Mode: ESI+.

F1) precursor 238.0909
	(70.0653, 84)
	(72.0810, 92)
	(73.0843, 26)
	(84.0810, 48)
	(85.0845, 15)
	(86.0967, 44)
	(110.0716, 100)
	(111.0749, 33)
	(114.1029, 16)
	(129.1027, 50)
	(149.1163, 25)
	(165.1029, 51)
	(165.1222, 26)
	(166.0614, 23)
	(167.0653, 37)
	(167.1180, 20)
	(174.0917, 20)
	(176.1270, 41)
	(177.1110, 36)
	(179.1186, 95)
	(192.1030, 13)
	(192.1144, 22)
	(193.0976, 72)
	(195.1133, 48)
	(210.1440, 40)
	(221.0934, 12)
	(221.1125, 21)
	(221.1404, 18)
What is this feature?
Small ions: 167.1180 C9H15N2O+, 165.1029 C9H13N2O+, 114.1029 C5H12N3+, 110.0716 C5H8N3+, 86.0967 C5H12N+, 84.0810 C5H10N+, 72.0810 C4H10N+, 70.0653 C4H8N+. Possible markers: 110.0716 (histidine immonium), 86.0967 (leucine or isoleucine immonium), 84.0810 (lysine or pipecolate immonium). Collision energy 30.

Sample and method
Organism: Bacteroides uniformis
Mass spectrometer: Thermo Orbitrap Exploris 480
Sample metadata: material: culture supernatant; strain: strain E5; medium: tryptic soy broth; condition: Control; sample source: Human gut bacteria; chromatography: Reversed phase; CORTECS UPLC T3 (50 x 2.1mm, 1.6um)
Data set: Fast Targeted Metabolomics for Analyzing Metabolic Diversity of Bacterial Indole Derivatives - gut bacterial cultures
